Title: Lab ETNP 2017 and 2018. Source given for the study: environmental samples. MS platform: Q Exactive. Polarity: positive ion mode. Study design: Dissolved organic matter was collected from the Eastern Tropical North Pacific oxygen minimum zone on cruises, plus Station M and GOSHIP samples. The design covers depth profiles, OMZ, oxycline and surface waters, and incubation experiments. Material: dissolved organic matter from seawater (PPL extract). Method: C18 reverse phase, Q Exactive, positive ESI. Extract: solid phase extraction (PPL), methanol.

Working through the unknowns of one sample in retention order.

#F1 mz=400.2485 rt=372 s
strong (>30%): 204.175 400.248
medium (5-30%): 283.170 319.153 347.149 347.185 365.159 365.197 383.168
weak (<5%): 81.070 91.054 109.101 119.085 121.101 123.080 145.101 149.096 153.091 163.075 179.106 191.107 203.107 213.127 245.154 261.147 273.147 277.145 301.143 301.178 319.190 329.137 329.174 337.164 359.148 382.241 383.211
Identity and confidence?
Ion formula probably C24H34NO4+.

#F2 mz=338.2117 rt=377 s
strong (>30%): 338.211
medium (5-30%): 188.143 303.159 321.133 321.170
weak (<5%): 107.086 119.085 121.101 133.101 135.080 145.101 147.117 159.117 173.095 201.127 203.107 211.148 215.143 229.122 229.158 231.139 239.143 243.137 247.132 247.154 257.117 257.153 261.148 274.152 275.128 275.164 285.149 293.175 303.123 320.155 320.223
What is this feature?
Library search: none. No formula scored well. By mass alone: 159.117 C12H15+, 147.117 C11H15+, 145.101 C11H13+, 135.080 C9H11O+, 133.101 C10H13+, 121.101 C9H13+, 119.085 C9H11+, 107.086 C8H11+.

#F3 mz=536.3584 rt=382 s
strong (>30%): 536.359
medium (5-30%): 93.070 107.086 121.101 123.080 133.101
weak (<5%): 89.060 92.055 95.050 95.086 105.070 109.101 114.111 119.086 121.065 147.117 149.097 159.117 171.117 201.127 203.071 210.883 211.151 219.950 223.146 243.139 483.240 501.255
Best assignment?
Ion formula probably C30H50NO7+. (p = 0.81).
Fragment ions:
  536.359: C30H50NO7+ precursor
  203.071: C12H11O3+
  201.127: C14H17O+
  171.117: C13H15+
  159.117: C12H15+
  149.097: C10H13O+
  147.117: C11H15+
  133.101: C10H13+
  123.080: C8H11O+
  121.101: C9H13+
  121.065: C8H9O+
  119.086: C9H11+
  109.101: C8H13+
  107.086: C8H11+
  105.070: C8H9+
  95.086: C7H11+
  95.050: C6H7O+
  93.070: C7H9+

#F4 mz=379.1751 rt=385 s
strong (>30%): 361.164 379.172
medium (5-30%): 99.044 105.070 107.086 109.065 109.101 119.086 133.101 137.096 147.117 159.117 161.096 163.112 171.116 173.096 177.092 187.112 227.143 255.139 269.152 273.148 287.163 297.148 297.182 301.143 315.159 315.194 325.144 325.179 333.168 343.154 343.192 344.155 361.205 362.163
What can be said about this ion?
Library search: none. No formula scored well. Mass differences fit H2O to 361.164, 2 H2O to 343.154, 3 H2O to 325.144, CH2O2 + H2O to 315.159. By mass alone: 171.116 C13H15+, 163.112 C11H15O+, 159.117 C12H15+, 147.117 C11H15+, 137.096 C9H13O+, 133.101 C10H13+, 119.086 C9H11+, 109.101 C8H13+, 109.065 C7H9O+, 107.086 C8H11+, 105.070 C8H9+, 99.044 C5H7O2+.

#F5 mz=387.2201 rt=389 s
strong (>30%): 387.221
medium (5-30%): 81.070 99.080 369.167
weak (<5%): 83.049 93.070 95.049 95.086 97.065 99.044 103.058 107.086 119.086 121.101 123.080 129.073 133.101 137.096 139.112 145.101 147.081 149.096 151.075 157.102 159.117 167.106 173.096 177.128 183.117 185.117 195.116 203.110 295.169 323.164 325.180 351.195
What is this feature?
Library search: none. No formula scored well. By mass alone: 159.117 C12H15+, 157.102 C12H13+, 149.096 C10H13O+, 145.101 C11H13+, 139.112 C9H15O+, 137.096 C9H13O+, 133.101 C10H13+, 123.080 C8H11O+, 121.101 C9H13+, 119.086 C9H11+, 107.086 C8H11+, 99.080 C6H11O+, 99.044 C5H7O2+, 97.065 C6H9O+, 95.086 C7H11+, 95.049 C6H7O+, 93.070 C7H9+, 83.049 C5H7O+, 81.070 C6H9+.

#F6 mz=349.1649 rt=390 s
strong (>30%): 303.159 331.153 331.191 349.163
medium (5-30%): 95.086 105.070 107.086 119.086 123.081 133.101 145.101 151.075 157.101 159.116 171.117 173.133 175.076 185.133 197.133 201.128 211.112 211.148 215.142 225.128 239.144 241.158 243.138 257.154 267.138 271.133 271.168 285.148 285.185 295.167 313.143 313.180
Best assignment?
Likely formula C19H24O6 ([M+H]+, ion C19H25O6+). (p = 0.87).
Fragment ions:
  349.163: C19H25O6+ precursor
  331.153: C19H23O5+ (H2O lost)
  313.143: C19H21O4+ (2 H2O lost)
  303.159: C18H23O4+ (CH2O2 lost)
  285.148: C18H21O3+ (CH2O2 + H2O lost)
  271.168: C18H23O2+ (CH2O4 lost)
  271.133: C17H19O3+ (C2H6O3 lost)
  267.138: C18H19O2+ (CH6O4 lost)
  257.154: C17H21O2+ (C2H4O4 lost)
  243.138: C16H19O2+ (C3H6O4 lost)
  241.158: C17H21O+ (C2H4O5 lost)
  239.144: C17H19O+ (C2H6O5 lost)
  225.128: C16H17O+ (C3H8O5 lost)
  215.142: C15H19O+ (C4H6O5 lost)
  211.148: C16H19+ (C3H6O6 lost)
  211.112: C15H15O+ (C4H10O5 lost)
  201.128: C14H17O+ (C5H8O5 lost)
  197.133: C15H17+ (C4H8O6 lost)
  185.133: C14H17+ (C5H8O6 lost)
  175.076: C11H11O2+ (C8H14O4 lost)
  173.133: C13H17+ (C6H8O6 lost)
  171.117: C13H15+ (C6H10O6 lost)
  159.116: C12H15+ (C7H10O6 lost)
  157.101: C12H13+ (C7H12O6 lost)
  151.075: C9H11O2+ (C10H14O4 lost)
  145.101: C11H13+
  133.101: C10H13+
  123.081: C8H11O+
  119.086: C9H11+
  107.086: C8H11+
  105.070: C8H9+
  95.086: C7H11+

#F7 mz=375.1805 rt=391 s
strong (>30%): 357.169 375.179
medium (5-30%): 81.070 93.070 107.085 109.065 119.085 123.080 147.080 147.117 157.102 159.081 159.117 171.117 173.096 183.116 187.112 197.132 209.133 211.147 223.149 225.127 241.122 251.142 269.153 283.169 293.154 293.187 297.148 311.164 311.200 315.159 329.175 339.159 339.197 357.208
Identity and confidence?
Likely formula C21H26O6 ([M+H]+, ion C21H27O6+). (p = 0.83).
Fragment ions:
  375.179: C21H27O6+ precursor
  357.169: C21H25O5+ (H2O lost)
  339.159: C21H23O4+ (2 H2O lost)
  329.175: C20H25O4+ (CH2O2 lost)
  315.159: C19H23O4+ (C2H4O2 lost)
  311.164: C20H23O3+ (CH2O2 + H2O lost)
  297.148: C19H21O3+ (C2H6O3 lost)
  293.154: C20H21O2+ (CH6O4 lost)
  283.169: C19H23O2+ (C2H4O4 lost)
  269.153: C18H21O2+ (C3H6O4 lost)
  251.142: C18H19O+ (C3H8O5 lost)
  241.122: C16H17O2+ (C5H10O4 lost)
  225.127: C16H17O+ (C5H10O5 lost)
  223.149: C17H19+ (C4H8O6 lost)
  211.147: C16H19+ (C5H8O6 lost)
  209.133: C16H17+ (C5H10O6 lost)
  197.132: C15H17+ (C6H10O6 lost)
  187.112: C13H15O+ (C8H12O5 lost)
  183.116: C14H15+ (C7H12O6 lost)
  173.096: C12H13O+
  171.117: C13H15+
  159.117: C12H15+
  159.081: C11H11O+
  157.102: C12H13+
  147.117: C11H15+
  147.080: C10H11O+
  123.080: C8H11O+
  119.085: C9H11+
  109.065: C7H9O+
  107.085: C8H11+
  93.070: C7H9+
  81.070: C6H9+
Chance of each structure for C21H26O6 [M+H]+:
  CC12OCC3OC(=O)C4CC=C5CC(O)CCC5(C)C4CC=C(C(=O)O1)C32, p=0.06
  C=C1C=C(C)C2CC3OC(=O)CC4C(=C)C(O)C5(O)OCC34C5C2(C)C1O, p=0.04
  none of these, p=0.90

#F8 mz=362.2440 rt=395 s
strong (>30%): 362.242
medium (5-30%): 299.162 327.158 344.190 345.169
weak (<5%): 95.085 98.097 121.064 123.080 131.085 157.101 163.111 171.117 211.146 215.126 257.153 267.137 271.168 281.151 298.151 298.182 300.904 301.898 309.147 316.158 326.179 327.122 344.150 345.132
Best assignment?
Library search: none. No formula scored well. By mass alone: 171.117 C13H15+, 157.101 C12H13+, 131.085 C10H11+, 123.080 C8H11O+, 98.097 C6H12N+, 95.085 C7H11+.

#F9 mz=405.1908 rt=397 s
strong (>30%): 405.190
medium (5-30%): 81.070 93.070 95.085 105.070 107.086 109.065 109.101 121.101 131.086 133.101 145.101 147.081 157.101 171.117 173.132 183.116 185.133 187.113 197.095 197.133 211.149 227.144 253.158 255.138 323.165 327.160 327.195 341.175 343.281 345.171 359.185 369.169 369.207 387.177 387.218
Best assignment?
Likely formula C22H28O7 ([M+H]+, ion C22H29O7+). (p = 0.84).
Fragment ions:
  405.190: C22H29O7+ precursor
  369.169: C22H25O5+ (2 H2O lost)
  359.185: C21H27O5+ (CH2O2 lost)
  345.171: C20H25O5+ (C2H4O2 lost)
  341.175: C21H25O4+ (CH2O2 + H2O lost)
  327.195: C21H27O3+ (CH2O4 lost)
  327.160: C20H23O4+ (C2H6O3 lost)
  323.165: C21H23O3+ (CH6O4 lost)
  255.138: C17H19O2+ (C5H10O5 lost)
  253.158: C18H21O+ (C4H8O6 lost)
  227.144: C16H19O+ (C6H10O6 lost)
  211.149: C16H19+ (C6H10O7 lost)
  197.133: C15H17+
  197.095: C14H13O+
  185.133: C14H17+
  183.116: C14H15+
  173.132: C13H17+
  171.117: C13H15+
  157.101: C12H13+
  147.081: C10H11O+
  145.101: C11H13+
  133.101: C10H13+
  131.086: C10H11+
  121.101: C9H13+
  109.101: C8H13+
  109.065: C7H9O+
  107.086: C8H11+
  105.070: C8H9+
  95.085: C7H11+
  93.070: C7H9+
  81.070: C6H9+

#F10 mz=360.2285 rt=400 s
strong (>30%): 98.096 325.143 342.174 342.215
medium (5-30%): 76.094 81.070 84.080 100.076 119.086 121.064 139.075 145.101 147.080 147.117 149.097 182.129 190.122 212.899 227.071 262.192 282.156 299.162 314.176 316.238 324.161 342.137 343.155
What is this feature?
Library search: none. No formula scored well. Mass differences fit CO2 to 316.238. By mass alone: 147.117 C11H15+, 145.101 C11H13+, 119.086 C9H11+, 100.076 C5H10NO+, 98.096 C6H12N+, 84.080 C5H10N+, 81.070 C6H9+. Commonly read as 84.080 (lysine or pipecolate immonium), though other structures fit.

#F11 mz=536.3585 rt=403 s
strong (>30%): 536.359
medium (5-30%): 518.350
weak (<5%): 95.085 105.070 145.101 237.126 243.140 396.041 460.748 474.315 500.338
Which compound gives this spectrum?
Ion formula probably C30H50NO7+.

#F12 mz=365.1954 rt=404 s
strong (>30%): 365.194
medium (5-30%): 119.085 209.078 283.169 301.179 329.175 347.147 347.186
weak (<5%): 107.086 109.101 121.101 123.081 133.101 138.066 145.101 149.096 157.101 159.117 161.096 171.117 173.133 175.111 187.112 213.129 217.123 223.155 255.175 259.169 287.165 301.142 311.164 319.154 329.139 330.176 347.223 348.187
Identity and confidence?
Ion formula probably C20H29O6+. (p = 0.86).
Fragment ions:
  365.194: C20H29O6+ precursor
  347.186: C20H27O5+ (H2O lost)
  329.175: C20H25O4+ (2 H2O lost)
  319.154: C18H23O5+ (C2H6O lost)
  311.164: C20H23O3+ (3 H2O lost)
  301.179: C19H25O3+ (CH2O2 + H2O lost)
  287.165: C18H23O3+ (C2H6O3 lost)
  283.169: C19H23O2+ (CH6O4 lost)
  259.169: C17H23O2+ (C3H6O4 lost)
  255.175: C18H23O+ (C2H6O5 lost)
  223.155: C10H23O5+ (C10H6O lost)
  217.123: C14H17O2+ (C6H12O4 lost)
  187.112: C13H15O+ (C7H14O5 lost)
  175.111: C12H15O+ (C8H14O5 lost)
  173.133: C13H17+ (C7H12O6 lost)
  171.117: C13H15+ (C7H14O6 lost)
  161.096: C11H13O+
  159.117: C12H15+
  157.101: C12H13+
  149.096: C10H13O+
  145.101: C11H13+
  133.101: C10H13+
  123.081: C8H11O+
  121.101: C9H13+
  119.085: C9H11+
  109.101: C8H13+
  107.086: C8H11+

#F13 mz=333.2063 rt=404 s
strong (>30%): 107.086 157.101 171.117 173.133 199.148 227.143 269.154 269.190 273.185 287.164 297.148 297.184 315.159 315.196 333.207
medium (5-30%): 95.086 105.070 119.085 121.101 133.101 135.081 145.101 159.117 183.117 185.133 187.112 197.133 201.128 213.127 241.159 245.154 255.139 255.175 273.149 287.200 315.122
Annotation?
Ion formula C20H29O4+; adduct and structure open. (p = 1.00).
Fragment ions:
  333.207: C20H29O4+ precursor
  315.196: C20H27O3+ (H2O lost)
  297.184: C20H25O2+ (2 H2O lost)
  287.200: C19H27O2+ (CH2O2 lost)
  287.164: C18H23O3+ (C2H6O lost)
  273.185: C18H25O2+ (C2H4O2 lost)
  273.149: C17H21O3+ (C3H8O lost)
  269.190: C19H25O+ (CH2O2 + H2O lost)
  269.154: C18H21O2+ (C2H8O2 lost)
  255.175: C18H23O+ (C2H6O3 lost)
  255.139: C17H19O2+ (C3H10O2 lost)
  245.154: C16H21O2+ (C4H8O2 lost)
  241.159: C17H21O+ (C3H8O3 lost)
  227.143: C16H19O+ (C4H10O3 lost)
  213.127: C15H17O+ (C5H12O3 lost)
  201.128: C14H17O+ (C6H12O3 lost)
  199.148: C15H19+ (C5H10O4 lost)
  197.133: C15H17+ (C5H12O4 lost)
  187.112: C13H15O+ (C7H14O3 lost)
  185.133: C14H17+ (C6H12O4 lost)
  183.117: C14H15+ (C6H14O4 lost)
  173.133: C13H17+ (C7H12O4 lost)
  171.117: C13H15+ (C7H14O4 lost)
  159.117: C12H15+ (C8H14O4 lost)
  157.101: C12H13+ (C8H16O4 lost)
  145.101: C11H13+ (C9H16O4 lost)
  135.081: C9H11O+ (C11H18O3 lost)
  133.101: C10H13+
  121.101: C9H13+
  119.085: C9H11+
  107.086: C8H11+
  105.070: C8H9+
  95.086: C7H11+

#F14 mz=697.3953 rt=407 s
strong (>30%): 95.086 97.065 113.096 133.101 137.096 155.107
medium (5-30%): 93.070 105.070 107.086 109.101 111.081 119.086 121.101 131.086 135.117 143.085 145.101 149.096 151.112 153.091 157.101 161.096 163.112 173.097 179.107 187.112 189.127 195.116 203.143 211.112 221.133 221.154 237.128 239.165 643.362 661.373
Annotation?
Ion formula probably C40H57O10+. (p = 0.72).
Fragment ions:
  661.373: C40H53O8+ (2 H2O lost)
  643.362: C40H51O7+ (3 H2O lost)
  239.165: C14H23O3+
  237.128: C17H17O+
  221.154: C14H21O2+
  221.133: C17H17+
  211.112: C15H15O+
  203.143: C14H19O+
  195.116: C15H15+
  189.127: C13H17O+
  187.112: C13H15O+
  179.107: C11H15O2+
  173.097: C12H13O+
  163.112: C11H15O+
  161.096: C11H13O+
  157.101: C12H13+
  155.107: C9H15O2+
  153.091: C9H13O2+
  151.112: C10H15O+
  149.096: C10H13O+
  145.101: C11H13+
  143.085: C11H11+
  137.096: C9H13O+
  135.117: C10H15+
  133.101: C10H13+
  131.086: C10H11+
  121.101: C9H13+
  119.086: C9H11+
  113.096: C7H13O+
  111.081: C7H11O+
  109.101: C8H13+
  107.086: C8H11+
  105.070: C8H9+
  97.065: C6H9O+
  95.086: C7H11+
  93.070: C7H9+

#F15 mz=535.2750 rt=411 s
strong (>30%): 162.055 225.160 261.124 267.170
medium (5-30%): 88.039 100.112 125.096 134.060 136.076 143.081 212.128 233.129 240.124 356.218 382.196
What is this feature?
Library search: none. No formula scored well. By mass alone: 143.081 C6H11N2O2+, 136.076 C8H10NO+, 125.096 C8H13O+, 100.112 C6H14N+, 88.039 C3H6NO2+. Commonly read as 136.076 (tyrosine immonium), though other structures fit.

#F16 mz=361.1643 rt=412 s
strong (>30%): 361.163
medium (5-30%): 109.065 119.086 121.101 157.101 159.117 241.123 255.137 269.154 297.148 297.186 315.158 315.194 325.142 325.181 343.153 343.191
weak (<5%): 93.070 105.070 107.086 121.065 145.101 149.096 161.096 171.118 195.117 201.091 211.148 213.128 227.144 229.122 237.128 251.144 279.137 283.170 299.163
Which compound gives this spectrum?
Likely formula C20H24O6 ([M+H]+, ion C20H25O6+). (p = 0.84).
Fragment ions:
  361.163: C20H25O6+ precursor
  343.153: C20H23O5+ (H2O lost)
  325.142: C20H21O4+ (2 H2O lost)
  315.158: C19H23O4+ (CH2O2 lost)
  297.148: C19H21O3+ (CH2O2 + H2O lost)
  283.170: C19H23O2+ (CH2O4 lost)
  269.154: C18H21O2+ (C2H4O4 lost)
  251.144: C18H19O+ (C2H6O5 lost)
  241.123: C16H17O2+ (C4H8O4 lost)
  237.128: C17H17O+ (C3H8O5 lost)
  229.122: C15H17O2+ (C5H8O4 lost)
  227.144: C16H19O+ (C4H6O5 lost)
  213.128: C15H17O+ (C5H8O5 lost)
  211.148: C16H19+ (C4H6O6 lost)
  201.091: C13H13O2+ (C7H12O4 lost)
  195.117: C15H15+ (C5H10O6 lost)
  161.096: C11H13O+
  159.117: C12H15+
  157.101: C12H13+
  149.096: C10H13O+
  145.101: C11H13+
  121.101: C9H13+
  121.065: C8H9O+
  119.086: C9H11+
  109.065: C7H9O+
  107.086: C8H11+
  105.070: C8H9+
  93.070: C7H9+
